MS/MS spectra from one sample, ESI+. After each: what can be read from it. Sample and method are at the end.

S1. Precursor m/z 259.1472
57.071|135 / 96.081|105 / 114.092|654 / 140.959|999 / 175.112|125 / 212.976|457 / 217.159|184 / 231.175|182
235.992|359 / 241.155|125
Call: Fragments with one fitting formula: 114.092 C6H12NO+, 96.081 C6H10N+. tR 6.6 min. Energy setting: 35.

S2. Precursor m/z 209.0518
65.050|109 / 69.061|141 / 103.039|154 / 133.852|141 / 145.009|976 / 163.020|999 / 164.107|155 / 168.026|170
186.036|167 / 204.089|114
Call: Fragments with one fitting formula: 103.039 C4H7O3+. tR 6.6 min. Energy setting: 35.

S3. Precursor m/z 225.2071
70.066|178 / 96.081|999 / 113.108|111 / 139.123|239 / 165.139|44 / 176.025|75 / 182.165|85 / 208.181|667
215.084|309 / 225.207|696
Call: Likely formula C12H24N4 ([M+H]+, ion C12H25N4+). (p = 0.90). tR 6.5 min. Energy setting: 35.
Annotated peaks: 70.066 = C4H8N+; 96.081 = C6H10N+; 113.108 = C6H13N2+; 139.123 = C8H15N2+ (C4H10N2 lost); 165.139 = C10H17N2+ (C2H8N2 lost); 182.165 = C10H20N3+ (C2H5N lost); 208.181 = C12H22N3+ (NH3 lost); 225.207 = C12H25N4+ (precursor)
Chance of each structure for C12H24N4 [M+H]+: CC1CC2NC(C)NC3NC(C)CC(N1)C23 (0.14); 5,12-dimethyl-1,4,8,11-tetrazacyclotetradeca-4,11-diene, CC1=NCCNCCC(C)=NCCNCC1 (0.10); CC1CC2NC(C)CC3NC(C)CC(N1)N32 (0.04); other (0.72)

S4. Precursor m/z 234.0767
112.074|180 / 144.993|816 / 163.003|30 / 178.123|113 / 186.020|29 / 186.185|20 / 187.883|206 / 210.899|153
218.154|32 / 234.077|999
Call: [M+Na]+ of C7H17NO4S; best candidate, uncertain: C[N+](C)(CCO)CCCS(=O)(=O)[O-]. (p = 0.54). tR 6.6 min. Energy setting: 35.
Annotated peaks: 112.074 = C4H11NNaO+; 144.993 = C3H6NaO3S+ (C4H11NO lost); 234.077 = C7H17NNaO4S+ (precursor)
Chance of each structure for C7H17NO4S [M+Na]+: C[N+](C)(CCO)CCCS(=O)(=O)[O-] (0.54); other (0.46)

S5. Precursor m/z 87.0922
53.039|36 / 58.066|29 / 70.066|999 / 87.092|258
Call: Likely formula C4H10N2 ([M+H]+, ion C4H11N2+). (p = 0.87). tR 6.5 min. Energy setting: 35.
Annotated peaks: 70.066 = C4H8N+ (NH3 lost); 87.092 = C4H11N2+ (precursor)

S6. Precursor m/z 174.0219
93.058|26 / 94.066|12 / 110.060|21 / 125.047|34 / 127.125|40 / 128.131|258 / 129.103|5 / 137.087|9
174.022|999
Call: Likely formula C6H7NO3S ([M+H]+, ion C6H8NO3S+). tR 6.5 min. Energy setting: 35.

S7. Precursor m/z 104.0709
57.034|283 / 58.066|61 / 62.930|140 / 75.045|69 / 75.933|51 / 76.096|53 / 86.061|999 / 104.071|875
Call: [M+H]+ of C4H9NO2, probably 3-aminoisobutanoic acid, CC(CN)C(=O)O. (p = 0.79). tR 6.6 min. Energy setting: 35.
Annotated peaks: 57.034 = C3H5O+ (CH5NO lost); 58.066 = C3H8N+ (CH2O2 lost); 75.045 = C3H7O2+ (CH3N lost); 86.061 = C4H8NO+ (H2O lost); 104.071 = C4H10NO2+ (precursor)
Chance of each structure for C4H9NO2 [M+H]+: 3-aminoisobutanoic acid, CC(CN)C(=O)O (0.79); other (0.21)

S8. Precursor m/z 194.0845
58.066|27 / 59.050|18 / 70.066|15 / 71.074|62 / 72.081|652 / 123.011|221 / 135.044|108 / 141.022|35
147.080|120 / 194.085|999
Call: Best ion formula, uncertain: C7H16NO3S+. (p = 0.77). tR 6.5 min. Energy setting: 35.
Annotated peaks: 58.066 = C3H8N+; 72.081 = C4H10N+; 123.011 = C3H7O3S+ (C4H9N lost); 194.085 = C7H16NO3S+ (precursor)

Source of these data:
Acquired on: Q Exactive
Preparation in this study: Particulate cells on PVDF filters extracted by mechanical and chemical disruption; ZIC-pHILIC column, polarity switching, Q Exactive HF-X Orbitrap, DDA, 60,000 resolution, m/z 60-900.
Sample: latitude and longitude as deposited: 48.15 N, 123.01 W; treatment: 13C7,15N-labelled homarine; time: 0 hours; material: marine particulate matter on filter; dose: 90 nM; setting: Puget Sound seawater, 8 m depth, summer; method: HILIC positive mode DDA
Data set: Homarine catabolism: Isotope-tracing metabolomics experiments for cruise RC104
